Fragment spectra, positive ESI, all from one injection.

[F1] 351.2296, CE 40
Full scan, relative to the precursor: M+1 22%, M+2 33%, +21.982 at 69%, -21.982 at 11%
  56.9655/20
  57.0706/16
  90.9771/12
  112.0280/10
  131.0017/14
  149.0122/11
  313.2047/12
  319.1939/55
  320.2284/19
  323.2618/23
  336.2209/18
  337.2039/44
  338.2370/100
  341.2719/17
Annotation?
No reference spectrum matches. No formula scored well. Low-mass fragments fit 57.0706 C4H9+. Observed at 9.8 min.

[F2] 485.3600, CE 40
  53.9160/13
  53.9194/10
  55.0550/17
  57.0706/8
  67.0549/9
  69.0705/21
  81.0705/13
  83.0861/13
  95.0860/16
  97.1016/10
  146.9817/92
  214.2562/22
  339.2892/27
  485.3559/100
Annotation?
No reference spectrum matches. No formula scored well. Low-mass fragments fit 97.1016 C7H13+, 95.0860 C7H11+, 83.0861 C6H11+, 81.0705 C6H9+, 69.0705 C5H9+, 67.0549 C5H7+, 57.0706 C4H9+. The spectrum may be mixed. Observed at 9.8 min.

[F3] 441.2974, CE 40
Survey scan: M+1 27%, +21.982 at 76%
  90.9799/3
  301.2526/100 C21H33O+
  301.7542/9
  373.2108/17
  441.2913/42
Best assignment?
Ion formula probably C26H42NaO4+. Estimated probability 0.68. Observed at 9.8 min.
Possible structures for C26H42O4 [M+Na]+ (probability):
- Maxacalcitol, C=C1C(=CC=C2CCCC3(C)C2CCC3C(C)OCCC(C)(C)O)CC(O)CC1O 0.30
- C=C1C(=CC=C2CCCC3(C)C2CCC3C(C)COCC(C)(C)O)CC(O)CC1O 0.04
- none of these 0.66

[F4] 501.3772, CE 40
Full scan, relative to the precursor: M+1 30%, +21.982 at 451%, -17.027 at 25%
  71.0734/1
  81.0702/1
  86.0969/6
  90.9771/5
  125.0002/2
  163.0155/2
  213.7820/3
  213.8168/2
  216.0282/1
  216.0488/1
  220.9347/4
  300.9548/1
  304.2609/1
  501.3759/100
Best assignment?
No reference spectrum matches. No formula scored well. Low-mass fragments fit 86.0969 C5H12N+, 81.0702 C6H9+. Observed at 9.8 min.

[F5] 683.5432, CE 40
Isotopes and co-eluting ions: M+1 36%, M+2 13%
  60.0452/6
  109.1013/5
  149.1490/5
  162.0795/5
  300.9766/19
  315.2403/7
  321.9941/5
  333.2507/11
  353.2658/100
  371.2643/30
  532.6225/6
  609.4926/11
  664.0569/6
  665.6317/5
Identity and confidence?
Ion formula probably C38H76NaO8+. Observed at 9.8 min.

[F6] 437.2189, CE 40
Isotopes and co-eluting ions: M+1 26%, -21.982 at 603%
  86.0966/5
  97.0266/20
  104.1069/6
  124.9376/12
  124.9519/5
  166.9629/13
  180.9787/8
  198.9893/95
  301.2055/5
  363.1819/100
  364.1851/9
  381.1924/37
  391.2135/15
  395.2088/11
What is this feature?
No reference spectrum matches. No formula scored well. Losses from the precursor: C2H2O to 395.2088, CH2O2 to 391.2135. Low-mass fragments fit 104.1069 C5H14NO+, 86.0966 C5H12N+. Observed at 9.8 min.

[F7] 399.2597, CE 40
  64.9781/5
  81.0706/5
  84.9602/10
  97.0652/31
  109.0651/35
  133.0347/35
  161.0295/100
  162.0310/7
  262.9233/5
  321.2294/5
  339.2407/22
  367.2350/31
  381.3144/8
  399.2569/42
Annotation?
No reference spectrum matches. No formula scored well. Losses from the precursor: CH4O to 367.2350. Low-mass fragments fit 109.0651 C7H9O+, 97.0652 C6H9O+. The spectrum may be mixed. Observed at 9.8 min.

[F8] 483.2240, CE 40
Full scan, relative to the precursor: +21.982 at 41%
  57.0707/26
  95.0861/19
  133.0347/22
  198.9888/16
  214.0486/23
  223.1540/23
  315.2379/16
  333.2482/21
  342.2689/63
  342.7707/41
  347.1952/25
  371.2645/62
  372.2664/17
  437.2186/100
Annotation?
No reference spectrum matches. No formula scored well. Low-mass fragments fit 95.0861 C7H11+. Observed at 9.8 min.

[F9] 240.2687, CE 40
  55.0550/17 C4H7+
  57.0706/16 C4H9+
  69.0705/32 C5H9+
  71.0862/7 C5H11+
  81.0705/7 C6H9+
  83.0861/23 C6H11+
  95.0860/9 C7H11+
  97.1016/14 C7H13+
  100.0761/7
  114.0917/7
  135.1168/8
  205.1952/18
  223.2058/16
  240.2690/100 precursor
Best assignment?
Likely formula C16H33N ([M+H]+, ion C16H34N+). Estimated probability 0.72. The spectrum may be mixed. Observed at 9.8 min.

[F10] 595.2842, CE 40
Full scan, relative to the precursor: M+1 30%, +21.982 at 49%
  57.0707/12 C4H9+
  71.0862/7 C5H11+
  81.0705/4 C6H9+
  85.1018/5 C6H13+
  95.0860/6 C7H11+
  176.9924/7 C3H7NaO5P+
  203.0528/9 C6H12NaO6+
  265.0084/13 C6H11NaO8P+
  283.0190/26 C6H13NaO9P+
  313.2738/24 C19H37O3+
  415.2220/38 C19H37NaO6P+
  433.2334/3 C19H39NaO7P+
  577.2748/4 C25H47NaO11P+ loss of H2O
  595.2853/100 precursor
Annotation?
Probably LPI 16:0, C25H49O12P, as [M+Na]+. Estimated probability 0.80. Observed at 9.8 min.

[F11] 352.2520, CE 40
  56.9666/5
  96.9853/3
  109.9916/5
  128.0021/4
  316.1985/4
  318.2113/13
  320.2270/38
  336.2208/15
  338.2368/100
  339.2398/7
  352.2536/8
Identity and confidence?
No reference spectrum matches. Candidate ion formulas, none certain: C17H38NO4S+, score 0.70. The first would be C17H37NO4S as [M+H]+. Under C17H38NO4S+: main product ions: 338.2368 C16H36NO4S+, 336.2208 C16H34NO4S+, 320.2270 C16H34NO3S+, 318.2113 C16H32NO3S+, 128.0021 CH6NO4S+, 109.9916 CH4NO3S+. Losses from the precursor: CH4O to 320.2270. Observed at 9.8 min.

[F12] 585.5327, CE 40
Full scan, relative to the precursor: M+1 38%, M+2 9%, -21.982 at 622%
  304.2611/100 C18H35NNaO+
  305.2648/4
Best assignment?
Ion formula probably C36H70N2NaO2+. Estimated probability 0.89. Observed at 9.8 min.

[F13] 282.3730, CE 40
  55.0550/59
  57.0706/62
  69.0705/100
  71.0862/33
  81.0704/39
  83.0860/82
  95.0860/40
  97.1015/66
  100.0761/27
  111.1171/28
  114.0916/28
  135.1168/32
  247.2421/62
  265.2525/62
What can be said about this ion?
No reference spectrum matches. No formula scored well. Low-mass fragments fit 81.0704 C6H9+, 71.0862 C5H11+, 69.0705 C5H9+, 57.0706 C4H9+, 55.0550 C4H7+. The spectrum may be mixed. Observed at 9.8 min.

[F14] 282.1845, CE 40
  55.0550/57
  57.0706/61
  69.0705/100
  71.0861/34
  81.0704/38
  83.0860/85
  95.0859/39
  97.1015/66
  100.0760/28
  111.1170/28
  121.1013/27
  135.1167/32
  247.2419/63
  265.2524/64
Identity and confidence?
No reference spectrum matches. Candidate ion formulas, none certain: C19H24NO+, score 0.31. Low-mass fragments fit 135.1167 C10H15+, 121.1013 C9H13+, 111.1170 C8H15+, 100.0760 C5H10NO+, 97.1015 C7H13+, 95.0859 C7H11+, 83.0860 C6H11+, 81.0704 C6H9+, 71.0861 C5H11+, 69.0705 C5H9+, 57.0706 C4H9+, 55.0550 C4H7+. The spectrum may be mixed. Observed at 9.8 min.

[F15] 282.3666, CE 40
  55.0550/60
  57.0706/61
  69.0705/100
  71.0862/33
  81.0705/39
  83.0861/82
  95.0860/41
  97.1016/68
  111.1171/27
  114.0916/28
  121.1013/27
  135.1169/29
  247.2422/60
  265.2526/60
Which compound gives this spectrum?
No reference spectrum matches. No formula scored well. Low-mass fragments fit 81.0705 C6H9+, 71.0862 C5H11+, 69.0705 C5H9+, 57.0706 C4H9+. The spectrum may be mixed. Observed at 9.8 min.

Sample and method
Sample origin: Triticum aestivum
Instrument: Thermo Q Exactive HF-X Orbitrap
Strain: Zhoumai 22
Extract: 80% methanol
Material: grain
Method: positive polarity, C18
This injection: chromatography: Reversed phase; Thermo Hypersil GOLD C18 (100 x 2.1mm, 1.9um); sample source: wheat grains
Data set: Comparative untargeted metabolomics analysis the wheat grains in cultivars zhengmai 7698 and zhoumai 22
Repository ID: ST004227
